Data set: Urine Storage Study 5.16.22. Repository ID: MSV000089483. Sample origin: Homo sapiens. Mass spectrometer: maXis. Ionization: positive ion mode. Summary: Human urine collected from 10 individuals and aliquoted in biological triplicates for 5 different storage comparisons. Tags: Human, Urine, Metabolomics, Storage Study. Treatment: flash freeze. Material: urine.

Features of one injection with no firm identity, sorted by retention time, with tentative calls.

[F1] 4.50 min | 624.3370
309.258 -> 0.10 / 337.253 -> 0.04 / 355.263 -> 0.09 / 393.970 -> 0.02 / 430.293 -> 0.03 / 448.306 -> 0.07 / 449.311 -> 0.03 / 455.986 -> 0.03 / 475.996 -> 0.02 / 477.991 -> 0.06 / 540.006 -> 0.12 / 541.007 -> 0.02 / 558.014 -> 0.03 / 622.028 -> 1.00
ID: Tentative composition C32H50NO11+. This scan alone may not settle the call. Much of the strong signal is not assigned to this ion.

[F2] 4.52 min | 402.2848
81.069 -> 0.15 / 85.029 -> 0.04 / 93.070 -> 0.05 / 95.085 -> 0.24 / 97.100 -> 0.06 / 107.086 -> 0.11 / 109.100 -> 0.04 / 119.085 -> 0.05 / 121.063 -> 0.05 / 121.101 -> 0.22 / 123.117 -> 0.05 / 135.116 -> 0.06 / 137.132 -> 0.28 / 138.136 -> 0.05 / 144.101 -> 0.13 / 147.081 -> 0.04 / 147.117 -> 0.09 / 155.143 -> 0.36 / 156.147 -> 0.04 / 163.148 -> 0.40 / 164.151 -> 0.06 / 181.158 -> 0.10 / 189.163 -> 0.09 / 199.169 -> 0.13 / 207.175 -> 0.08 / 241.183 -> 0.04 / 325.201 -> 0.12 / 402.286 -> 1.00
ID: Likely formula C21H39NO6 ([M+H]+, ion C21H40NO6+).
Peaks:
81.069 C6H9+
85.029 C4H5O2+
93.070 C7H9+
95.085 C7H11+
97.100 C7H13+
107.086 C8H11+
119.085 C9H11+
121.063 C8H9O+
121.101 C9H13+
123.117 C9H15+
135.116 C10H15+
137.132 C10H17+
144.101 C7H14NO2+
147.081 C10H11O+
147.117 C11H15+
155.143 C10H19O+
163.148 C12H19+
181.158 C12H21O+
189.163 C14H21+
199.169 C12H23O2+
325.201 C18H29O5+ (C3H11NO lost)
402.286 C21H40NO6+ (precursor)

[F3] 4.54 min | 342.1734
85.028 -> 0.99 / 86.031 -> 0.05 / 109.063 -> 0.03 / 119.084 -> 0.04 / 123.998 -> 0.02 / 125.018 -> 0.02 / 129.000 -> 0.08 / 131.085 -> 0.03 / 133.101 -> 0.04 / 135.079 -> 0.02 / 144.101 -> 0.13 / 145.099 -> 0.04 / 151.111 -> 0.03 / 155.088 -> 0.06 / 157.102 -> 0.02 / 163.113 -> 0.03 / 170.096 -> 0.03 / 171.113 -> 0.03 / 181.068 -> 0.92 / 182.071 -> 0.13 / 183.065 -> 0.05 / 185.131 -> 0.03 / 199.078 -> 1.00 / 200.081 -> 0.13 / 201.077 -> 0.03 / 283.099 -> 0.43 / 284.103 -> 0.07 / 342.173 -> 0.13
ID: Losses from the precursor: C3H9N to 283.099. Ranked ion formulas (unconfirmed): C17H28NO4S+ 0.71. If right, neutral C17H27NO4S, [M+H]+. Under C17H28NO4S+: fragment formulas: 283.099 C14H19O4S+, 199.078 C10H15O2S+, 183.065 C9H11O4+, 181.068 C10H13OS+, 155.088 C9H15S+, 144.101 C7H14NO2+, 129.000 C5H5O2S+, 85.028 C4H5O2+.

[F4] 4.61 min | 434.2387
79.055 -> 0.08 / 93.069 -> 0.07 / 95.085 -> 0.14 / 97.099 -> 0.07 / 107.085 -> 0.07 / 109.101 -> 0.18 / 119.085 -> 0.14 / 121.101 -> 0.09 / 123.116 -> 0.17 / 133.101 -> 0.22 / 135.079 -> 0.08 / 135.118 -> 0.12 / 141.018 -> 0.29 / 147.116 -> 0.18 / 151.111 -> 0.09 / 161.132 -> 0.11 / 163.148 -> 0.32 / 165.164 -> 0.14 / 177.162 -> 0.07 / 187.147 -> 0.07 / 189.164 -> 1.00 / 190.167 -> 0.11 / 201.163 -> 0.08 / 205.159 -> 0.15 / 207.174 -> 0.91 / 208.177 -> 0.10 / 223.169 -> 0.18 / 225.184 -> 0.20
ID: Tentative composition C20H36NO9+. The call may need more than this one scan.
Peaks:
79.055 C6H7+
93.069 C7H9+
95.085 C7H11+
107.085 C8H11+
109.101 C8H13+
119.085 C9H11+
121.101 C9H13+
123.116 C9H15+
133.101 C10H13+
141.018 C6H5O4+
147.116 C11H15+
151.111 C10H15O+
161.132 C12H17+
163.148 C12H19+
165.164 C12H21+
177.162 C13H21+
187.147 C14H19+
189.164 C14H21+
201.163 C15H21+
207.174 C14H23O+
223.169 C14H23O2+
225.184 C14H25O2+

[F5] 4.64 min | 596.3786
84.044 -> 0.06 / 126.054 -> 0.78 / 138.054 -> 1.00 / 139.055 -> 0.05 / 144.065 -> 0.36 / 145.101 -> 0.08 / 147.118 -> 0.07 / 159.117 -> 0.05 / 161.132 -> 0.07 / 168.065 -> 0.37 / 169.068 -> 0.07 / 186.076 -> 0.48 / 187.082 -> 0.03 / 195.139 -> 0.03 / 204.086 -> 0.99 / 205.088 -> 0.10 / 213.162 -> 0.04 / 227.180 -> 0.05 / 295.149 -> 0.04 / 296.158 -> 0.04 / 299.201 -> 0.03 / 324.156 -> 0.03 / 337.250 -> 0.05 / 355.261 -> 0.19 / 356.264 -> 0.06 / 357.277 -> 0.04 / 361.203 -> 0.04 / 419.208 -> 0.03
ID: [M+H]+ of C32H53NO9; a weak lead is CC(=O)NC1C(OC2CC3C4CCC(C(C)CCC(=O)O)C4(C)CCC3C3(C)CCC(O)CC23)OC(CO)C(O)C1O or something close to it. Likely class: Steroids and steroid derivatives.
Peaks:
84.044 C4H6NO+
126.054 C6H8NO2+
138.054 C7H8NO2+
144.065 C6H10NO3+
145.101 C11H13+
159.117 C12H15+
161.132 C12H17+
168.065 C8H10NO3+
186.076 C8H12NO4+
204.086 C8H14NO5+
213.162 C16H21+
355.261 C24H35O2+
Structure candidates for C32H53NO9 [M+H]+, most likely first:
CC(=O)NC1C(OC2CC3C4CCC(C(C)CCC(=O)O)C4(C)CCC3C3(C)CCC(O)CC23)OC(CO)C(O)C1O (0.11)
CC(=O)NC1C(OC2CCC3(C)C(C2)CC(O)C2C3CCC3(C)C(C(C)CCC(=O)O)CCC23)OC(CO)C(O)C1O (0.08)
CC(=O)NC1C(OC2CC3CC(O)CCC3(C)C3CCC4(C)C(C(C)CCC(=O)O)CCC4C23)OC(CO)C(O)C1O (0.05)
CC(=O)NC1C(OC2CCC3(C)C(CCC4C3CC(O)C3(C)C(C(C)CCC(=O)O)CCC43)C2)OC(CO)C(O)C1O (0.05)
CC(=O)NC1C(OC2CCC3(C)C(C2)C(O)CC2C4CCC(C(C)CCC(=O)O)C4(C)CCC23)OC(CO)C(O)C1O (0.04)
other (0.67)

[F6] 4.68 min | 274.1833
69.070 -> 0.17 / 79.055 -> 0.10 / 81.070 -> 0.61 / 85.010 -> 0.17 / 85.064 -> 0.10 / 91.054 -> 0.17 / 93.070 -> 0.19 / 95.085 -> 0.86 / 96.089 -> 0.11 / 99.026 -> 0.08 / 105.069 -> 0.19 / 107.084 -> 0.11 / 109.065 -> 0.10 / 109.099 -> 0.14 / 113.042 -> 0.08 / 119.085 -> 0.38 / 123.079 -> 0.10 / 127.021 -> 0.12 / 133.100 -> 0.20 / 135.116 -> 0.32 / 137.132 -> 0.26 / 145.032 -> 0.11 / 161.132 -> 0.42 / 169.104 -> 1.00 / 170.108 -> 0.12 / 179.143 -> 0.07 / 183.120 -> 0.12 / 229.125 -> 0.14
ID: Tentative composition C14H28NO2S+.
Peaks:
69.070 C5H9+
81.070 C6H9+ (C8H19NO2S lost)
85.010 C4H5S+ (C10H23NO2 lost)
85.064 C5H9O+ (C9H19NOS lost)
91.054 C7H7+ (C7H21NO2S lost)
93.070 C7H9+ (C7H19NO2S lost)
95.085 C7H11+ (C7H17NO2S lost)
99.026 C5H7S+ (C9H21NO2 lost)
105.069 C8H9+ (C6H19NO2S lost)
109.065 C7H9O+ (C7H19NOS lost)
113.042 C6H9S+ (C8H19NO2 lost)
119.085 C9H11+ (C5H17NO2S lost)
123.079 C8H11O+ (C6H17NOS lost)
127.021 C6H7OS+ (C8H21NO lost)
133.100 C10H13+ (C4H15NO2S lost)
135.116 C10H15+ (C4H13NO2S lost)
137.132 C10H17+ (C4H11NO2S lost)
161.132 C12H17+ (C2H11NO2S lost)
169.104 C10H17S+ (C4H11NO2 lost)
179.143 C12H19O+ (C2H9NOS lost)
183.120 C11H19S+ (C3H9NO2 lost)
229.125 C12H21O2S+ (C2H7N lost)

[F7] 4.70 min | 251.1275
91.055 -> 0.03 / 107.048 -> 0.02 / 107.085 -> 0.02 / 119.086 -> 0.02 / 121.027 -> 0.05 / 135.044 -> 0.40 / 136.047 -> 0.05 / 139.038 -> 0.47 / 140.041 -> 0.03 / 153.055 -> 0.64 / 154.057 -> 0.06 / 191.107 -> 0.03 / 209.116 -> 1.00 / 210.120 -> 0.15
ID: Likely formula C14H18O4 ([M+H]+, ion C14H19O4+).
Peaks:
121.027 C7H5O2+ (C7H14O2 lost)
135.044 C8H7O2+ (C6H12O2 lost)
139.038 C7H7O3+ (C7H12O lost)
153.055 C8H9O3+ (C6H10O lost)
209.116 C12H17O3+ (C2H2O lost)

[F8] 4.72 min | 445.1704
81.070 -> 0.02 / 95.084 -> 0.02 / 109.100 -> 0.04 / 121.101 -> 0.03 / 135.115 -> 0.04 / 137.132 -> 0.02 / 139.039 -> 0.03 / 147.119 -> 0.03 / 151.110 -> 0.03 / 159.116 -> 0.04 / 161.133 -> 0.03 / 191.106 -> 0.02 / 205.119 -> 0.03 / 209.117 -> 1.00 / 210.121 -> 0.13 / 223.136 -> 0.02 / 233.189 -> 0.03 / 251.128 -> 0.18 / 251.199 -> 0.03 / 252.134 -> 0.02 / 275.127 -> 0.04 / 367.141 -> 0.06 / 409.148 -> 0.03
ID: Likely formula C20H28O11 ([M+H]+, ion C20H29O11+).
Peaks:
209.117 C12H17O3+
251.128 C14H19O4+ (C6H10O7 lost)
Structure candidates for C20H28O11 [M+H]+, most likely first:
CCCCCc1oc(CCC(=O)OC2OC(C(=O)O)C(O)C(O)C2O)c(C(=O)O)c1C (in silico) (0.11)
other (0.89)

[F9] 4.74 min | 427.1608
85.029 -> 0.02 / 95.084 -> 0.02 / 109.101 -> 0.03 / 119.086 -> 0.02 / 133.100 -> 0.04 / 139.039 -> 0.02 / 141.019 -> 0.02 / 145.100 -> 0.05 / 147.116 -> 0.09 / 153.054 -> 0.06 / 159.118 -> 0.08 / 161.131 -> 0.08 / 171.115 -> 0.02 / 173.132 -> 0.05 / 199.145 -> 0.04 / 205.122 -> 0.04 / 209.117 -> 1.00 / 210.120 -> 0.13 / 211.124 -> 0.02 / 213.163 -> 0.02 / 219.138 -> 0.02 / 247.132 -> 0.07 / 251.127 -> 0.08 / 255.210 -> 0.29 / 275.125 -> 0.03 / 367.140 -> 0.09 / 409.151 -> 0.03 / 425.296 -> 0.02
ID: Composition C20H27O10+; not identified further.

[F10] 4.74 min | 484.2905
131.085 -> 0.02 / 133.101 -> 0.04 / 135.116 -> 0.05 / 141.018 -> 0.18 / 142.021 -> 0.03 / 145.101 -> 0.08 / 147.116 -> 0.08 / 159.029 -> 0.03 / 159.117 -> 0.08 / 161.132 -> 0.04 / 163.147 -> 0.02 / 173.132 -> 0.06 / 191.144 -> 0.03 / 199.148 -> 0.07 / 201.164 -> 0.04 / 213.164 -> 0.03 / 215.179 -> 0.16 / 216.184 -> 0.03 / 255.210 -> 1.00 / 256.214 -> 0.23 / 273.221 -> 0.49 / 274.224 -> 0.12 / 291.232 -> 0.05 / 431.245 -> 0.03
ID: [M+NH4]+ of C25H38O8; probably Androsterone glucuronide, CC12CCC3C(CCC4CC(OC5OC(C(=O)O)C(O)C(O)C5O)CCC43C)C1CCC2=O or a near isomer. Likely class: Steroids and steroid derivatives.
Peaks:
133.101 C10H13+
135.116 C10H15+
141.018 C6H5O4+
145.101 C11H13+
147.116 C11H15+
159.117 C12H15+
161.132 C12H17+
173.132 C13H17+
199.148 C15H19+
201.164 C15H21+
215.179 C16H23+
255.210 C19H27+
273.221 C19H29O+
291.232 C19H31O2+ (C6H11NO6 lost)
Structure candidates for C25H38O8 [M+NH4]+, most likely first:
Androsterone glucuronide, CC12CCC3C(CCC4CC(OC5OC(C(=O)O)C(O)C(O)C5O)CCC43C)C1CCC2=O (0.75)
5alpha-dihydrotestosterone 17-O-(beta-glucuronate), CC12CCC(=O)CC1CCC1C2CCC2(C)C(OC3OC(C(=O)O)C(O)C(O)C3O)CCC12 (0.05)
other (0.20)

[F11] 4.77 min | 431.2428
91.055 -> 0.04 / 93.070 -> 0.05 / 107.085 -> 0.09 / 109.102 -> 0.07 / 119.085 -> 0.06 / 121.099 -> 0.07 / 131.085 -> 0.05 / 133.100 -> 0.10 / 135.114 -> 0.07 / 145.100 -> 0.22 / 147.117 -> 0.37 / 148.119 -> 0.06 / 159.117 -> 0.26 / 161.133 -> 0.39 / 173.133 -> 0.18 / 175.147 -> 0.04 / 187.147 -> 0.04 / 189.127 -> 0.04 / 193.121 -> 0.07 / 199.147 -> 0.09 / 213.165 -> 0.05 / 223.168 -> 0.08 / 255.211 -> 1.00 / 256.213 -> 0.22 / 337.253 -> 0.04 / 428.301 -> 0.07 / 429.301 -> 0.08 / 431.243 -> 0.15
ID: Composition C25H35O6+; not identified further. This scan alone may not settle the call.

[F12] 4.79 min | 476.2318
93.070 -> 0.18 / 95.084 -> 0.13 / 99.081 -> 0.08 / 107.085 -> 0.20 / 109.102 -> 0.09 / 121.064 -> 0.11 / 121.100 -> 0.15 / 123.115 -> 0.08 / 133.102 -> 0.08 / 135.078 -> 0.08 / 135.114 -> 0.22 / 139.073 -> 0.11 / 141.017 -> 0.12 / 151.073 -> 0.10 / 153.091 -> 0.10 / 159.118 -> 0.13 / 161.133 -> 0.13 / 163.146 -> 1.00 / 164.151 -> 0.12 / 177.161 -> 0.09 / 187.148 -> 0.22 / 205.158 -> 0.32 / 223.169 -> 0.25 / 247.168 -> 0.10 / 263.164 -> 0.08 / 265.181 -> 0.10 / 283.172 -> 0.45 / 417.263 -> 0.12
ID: Small ions: 161.133 C12H17+, 153.091 C9H13O2+, 121.100 C9H13+, 121.064 C8H9O+, 107.085 C8H11+, 99.081 C6H11O+, 93.070 C7H9+.

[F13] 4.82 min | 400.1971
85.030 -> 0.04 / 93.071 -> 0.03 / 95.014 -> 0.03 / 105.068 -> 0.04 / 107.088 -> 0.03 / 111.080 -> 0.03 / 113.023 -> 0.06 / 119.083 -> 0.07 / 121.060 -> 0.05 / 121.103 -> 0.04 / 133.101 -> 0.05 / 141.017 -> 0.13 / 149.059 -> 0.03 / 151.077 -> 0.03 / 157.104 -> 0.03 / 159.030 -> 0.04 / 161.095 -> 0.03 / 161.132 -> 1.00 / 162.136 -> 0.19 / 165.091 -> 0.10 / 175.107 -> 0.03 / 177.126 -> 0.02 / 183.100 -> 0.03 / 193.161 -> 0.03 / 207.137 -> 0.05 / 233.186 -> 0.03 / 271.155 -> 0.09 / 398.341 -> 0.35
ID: Small ions: 161.132 C12H17+, 113.023 C5H5O3+.

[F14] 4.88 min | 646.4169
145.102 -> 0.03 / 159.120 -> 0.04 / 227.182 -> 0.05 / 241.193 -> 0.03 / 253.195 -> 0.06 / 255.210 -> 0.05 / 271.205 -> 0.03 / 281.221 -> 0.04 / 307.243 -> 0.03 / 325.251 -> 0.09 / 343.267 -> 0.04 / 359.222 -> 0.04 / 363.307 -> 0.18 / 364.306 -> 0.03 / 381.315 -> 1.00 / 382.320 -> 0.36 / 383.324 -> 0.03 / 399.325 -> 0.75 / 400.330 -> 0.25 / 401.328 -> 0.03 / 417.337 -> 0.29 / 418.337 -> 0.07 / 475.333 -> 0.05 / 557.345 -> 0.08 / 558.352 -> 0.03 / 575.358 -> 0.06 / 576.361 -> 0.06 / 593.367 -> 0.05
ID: Composition C33H60NO11+; not identified further.

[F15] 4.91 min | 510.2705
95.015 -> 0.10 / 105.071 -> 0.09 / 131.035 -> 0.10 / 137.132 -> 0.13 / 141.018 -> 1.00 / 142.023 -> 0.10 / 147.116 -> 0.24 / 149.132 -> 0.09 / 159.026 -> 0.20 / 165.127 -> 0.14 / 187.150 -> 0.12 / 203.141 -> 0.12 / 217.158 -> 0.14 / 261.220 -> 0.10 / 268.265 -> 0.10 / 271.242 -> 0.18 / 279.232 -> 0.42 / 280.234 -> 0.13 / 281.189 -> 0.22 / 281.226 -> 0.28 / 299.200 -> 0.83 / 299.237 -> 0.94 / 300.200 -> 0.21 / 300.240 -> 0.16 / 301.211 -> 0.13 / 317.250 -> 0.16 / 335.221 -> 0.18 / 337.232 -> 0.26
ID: Tentative composition C26H40NO9+. This scan alone may not settle the call.
Peaks:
137.132 C10H17+
141.018 C6H5O4+
147.116 C11H15+
149.132 C11H17+
165.127 C11H17O+
217.158 C15H21O+
261.220 C18H29O+
271.242 C20H31+
279.232 C18H31O2+
281.189 C20H25O+
281.226 C21H29+
299.200 C20H27O2+
335.221 C20H31O4+ (C6H9NO5 lost)

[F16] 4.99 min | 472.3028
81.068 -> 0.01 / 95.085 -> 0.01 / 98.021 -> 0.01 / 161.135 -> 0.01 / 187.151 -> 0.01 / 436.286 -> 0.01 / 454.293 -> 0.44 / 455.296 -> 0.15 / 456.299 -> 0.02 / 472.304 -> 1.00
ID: [M+Na]+ of C26H43NO5; probably Glycoursodeoxycholic acid, CC(CCC(=O)NCC(=O)O)C1CCC2C3C(O)CC4CC(O)CCC4(C)C3CCC12C or a near isomer. Likely class: Steroids and steroid derivatives. This scan alone may not settle the call.
Peaks:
454.293 C26H41NNaO4+ (H2O lost)
472.304 C26H43NNaO5+ (precursor)
Structure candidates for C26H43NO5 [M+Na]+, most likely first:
Glycohyodeoxycholic acid, CC(CCC(=O)NCC(=O)O)C1CCC2C3CC(O)C4CC(O)CCC4(C)C3CCC12C (0.08)
Glycoursodeoxycholic acid, CC(CCC(=O)NCC(=O)O)C1CCC2C3C(O)CC4CC(O)CCC4(C)C3CCC12C (0.05)
glycodeoxycholic acid, CC(CCC(=O)NCC(=O)O)C1CCC2C3CCC4CC(O)CCC4(C)C3CC(O)C12C (0.03)
other (0.84)

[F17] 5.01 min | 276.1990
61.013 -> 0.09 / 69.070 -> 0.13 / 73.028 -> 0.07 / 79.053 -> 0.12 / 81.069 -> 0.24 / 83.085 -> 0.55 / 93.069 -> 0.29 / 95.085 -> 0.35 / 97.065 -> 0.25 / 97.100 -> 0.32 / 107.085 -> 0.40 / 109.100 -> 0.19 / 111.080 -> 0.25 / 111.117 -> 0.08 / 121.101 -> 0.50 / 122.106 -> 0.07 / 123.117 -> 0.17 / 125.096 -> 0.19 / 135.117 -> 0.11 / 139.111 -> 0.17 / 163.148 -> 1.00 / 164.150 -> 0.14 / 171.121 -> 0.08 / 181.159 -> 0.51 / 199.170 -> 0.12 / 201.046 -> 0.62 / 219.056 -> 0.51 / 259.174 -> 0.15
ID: Small ions: 111.117 C8H15+, 97.100 C7H13+, 83.085 C6H11+, 73.028 C3H5O2+, 69.070 C5H9+.

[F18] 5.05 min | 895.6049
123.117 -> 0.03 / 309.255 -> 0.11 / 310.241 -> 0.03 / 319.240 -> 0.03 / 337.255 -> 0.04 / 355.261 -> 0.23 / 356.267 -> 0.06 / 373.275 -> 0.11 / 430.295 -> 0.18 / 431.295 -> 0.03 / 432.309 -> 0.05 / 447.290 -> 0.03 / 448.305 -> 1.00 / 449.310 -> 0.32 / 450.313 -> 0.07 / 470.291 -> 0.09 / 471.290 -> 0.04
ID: Tentative composition C52H83N2O10+.
Peaks:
309.255 C23H33+
355.261 C24H35O2+
373.275 C27H35N+•
430.295 C26H40NO4+
432.309 C26H42NO4+
448.305 C26H42NO5+
471.290 C20H43N2O10+

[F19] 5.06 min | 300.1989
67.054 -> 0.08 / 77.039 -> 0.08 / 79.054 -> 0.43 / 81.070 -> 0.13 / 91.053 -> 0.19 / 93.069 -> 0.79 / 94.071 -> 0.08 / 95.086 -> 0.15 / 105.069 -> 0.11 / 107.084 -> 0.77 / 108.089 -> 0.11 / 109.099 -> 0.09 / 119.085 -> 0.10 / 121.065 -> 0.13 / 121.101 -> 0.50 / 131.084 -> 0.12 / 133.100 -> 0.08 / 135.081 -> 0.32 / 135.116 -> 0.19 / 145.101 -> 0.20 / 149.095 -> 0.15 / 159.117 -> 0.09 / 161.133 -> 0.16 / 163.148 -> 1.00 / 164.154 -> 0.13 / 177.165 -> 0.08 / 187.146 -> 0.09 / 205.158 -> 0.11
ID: Tentative composition C16H30NO2S+.
Peaks:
67.054 C5H7+
79.054 C6H7+
81.070 C6H9+
91.053 C7H7+
93.069 C7H9+
95.086 C7H11+
105.069 C8H9+ (C8H21NO2S lost)
107.084 C8H11+ (C8H19NO2S lost)
119.085 C9H11+ (C7H19NO2S lost)
121.065 C8H9O+ (C8H21NOS lost)
121.101 C9H13+ (C7H17NO2S lost)
133.100 C10H13+ (C6H17NO2S lost)
135.081 C9H11O+ (C7H19NOS lost)
135.116 C10H15+ (C6H15NO2S lost)
145.101 C11H13+ (C5H17NO2S lost)
149.095 C10H13O+ (C6H17NOS lost)
159.117 C12H15+ (C4H15NO2S lost)
161.133 C12H17+ (C4H13NO2S lost)
163.148 C12H19+ (C4H11NO2S lost)
205.158 C14H21O+ (C2H9NOS lost)
